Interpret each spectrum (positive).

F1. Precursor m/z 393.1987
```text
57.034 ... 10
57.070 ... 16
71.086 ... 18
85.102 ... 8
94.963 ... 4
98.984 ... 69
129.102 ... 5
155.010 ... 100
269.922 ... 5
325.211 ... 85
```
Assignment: Small ions: 129.102 C6H13N2O+, 85.102 C6H13+, 71.086 C5H11+, 57.070 C4H9+, 57.034 C3H5O+. No confident formula. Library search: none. RT 483 s.

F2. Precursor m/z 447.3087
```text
83.086 ... 5 "C6H11+"
238.081 ... 5
265.178 ... 15
303.219 ... 5
361.236 ... 7
370.011 ... 5
395.156 ... 6
429.296 ... 68 "C25H42NaO4+ (loss of H2O)"
437.534 ... 5
447.306 ... 100 "precursor"
```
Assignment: Likely formula C25H44O5 ([M+Na]+, ion C25H44NaO5+). RT 490 s.
Chance of each structure for C25H44O5 [M+Na]+: COC(C(C)O)C(C)C1OC1(C)CC(C)C=CC=C(C)C1OC(CCO)CCC1C 16%; C=C1CCCC(C)(C)C1(O)CCC(C)CCCC1(C)CCC(C(C)C(=O)OC)OO1 (in silico) 3%; none of these 81%

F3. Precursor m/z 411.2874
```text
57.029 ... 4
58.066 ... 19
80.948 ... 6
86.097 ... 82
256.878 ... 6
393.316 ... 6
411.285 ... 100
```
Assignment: Small ions: 86.097 C5H12N+, 58.066 C3H8N+. Possible markers: 86.097 (leucine or isoleucine immonium). Candidate ion formulas, none certain: C19H43N2O5S+ (59% of fragment height). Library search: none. RT 508 s.

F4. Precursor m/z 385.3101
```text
95.086 ... 33 "C7H11+"
105.070 ... 23 "C8H9+"
109.101 ... 40 "C8H13+"
137.133 ... 18 "C10H17+"
147.080 ... 38 "C10H11O+"
151.148 ... 25 "C11H19+"
163.075 ... 27 "C10H11O2+"
178.112 ... 19
287.126 ... 34
385.309 ... 100 "precursor"
```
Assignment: The ion is C26H41O2+. This scan alone may not settle the call. RT 511 s.

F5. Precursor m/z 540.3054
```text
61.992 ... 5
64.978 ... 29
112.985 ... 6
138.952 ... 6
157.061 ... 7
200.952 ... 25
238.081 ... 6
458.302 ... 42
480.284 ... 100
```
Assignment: Losses from the precursor: C2H4O2 to 480.284. Small ions: 157.061 C6H9N2O3+. No confident formula. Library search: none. RT 512 s.

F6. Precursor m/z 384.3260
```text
69.070 ... 7 "C5H9+"
81.070 ... 6 "C6H9+"
83.085 ... 4 "C6H11+"
95.085 ... 6 "C7H11+"
105.070 ... 100 "C8H9+"
109.101 ... 8 "C8H13+"
122.096 ... 82 "C8H12N+"
148.076 ... 6 "C9H10NO+"
384.326 ... 36 "precursor"
```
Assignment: Likely formula C26H41NO ([M+H]+, ion C26H42NO+). Likely class: Fatty Acyls. RT 513 s.

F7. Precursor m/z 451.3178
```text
50.041 ... 5
115.973 ... 7
288.862 ... 8
391.296 ... 22 "C26H40NaO+ (loss of C2H4O2)"
451.318 ... 100 "precursor"
```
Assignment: Likely formula C28H44O3 ([M+Na]+, ion C28H44NaO3+). Another ion of the same compound would help confirm this. RT 538 s.

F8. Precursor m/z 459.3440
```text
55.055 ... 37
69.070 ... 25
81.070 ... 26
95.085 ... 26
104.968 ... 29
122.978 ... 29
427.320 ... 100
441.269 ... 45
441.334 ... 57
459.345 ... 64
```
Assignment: Losses from the precursor: H2O to 441.334. Small ions: 95.085 C7H11+, 81.070 C6H9+, 69.070 C5H9+, 55.055 C4H7+. No confident formula. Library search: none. RT 543 s.

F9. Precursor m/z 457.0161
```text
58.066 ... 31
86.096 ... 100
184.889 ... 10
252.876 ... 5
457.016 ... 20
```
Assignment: Small ions: 86.096 C5H12N+, 58.066 C3H8N+. Possible markers: 86.096 (leucine or isoleucine immonium). Candidate ion formulas, none certain: C11H15N4O12P2+ (60% of fragment height). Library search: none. RT 714 s.

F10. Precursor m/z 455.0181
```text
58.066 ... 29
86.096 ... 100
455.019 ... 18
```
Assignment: Small ions: 86.096 C5H12N+, 58.066 C3H8N+. Possible markers: 86.096 (leucine or isoleucine immonium). No confident formula. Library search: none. RT 715 s.

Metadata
Source given for the study: environmental samples
MS platform: Q Exactive
Preparation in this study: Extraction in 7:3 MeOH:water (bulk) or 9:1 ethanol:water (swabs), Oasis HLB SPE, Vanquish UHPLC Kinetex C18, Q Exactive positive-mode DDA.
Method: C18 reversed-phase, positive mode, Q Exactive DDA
Project: Earth Microbiome Project - EMP500 - Metabolomics v2 - Q-Exactive
Repository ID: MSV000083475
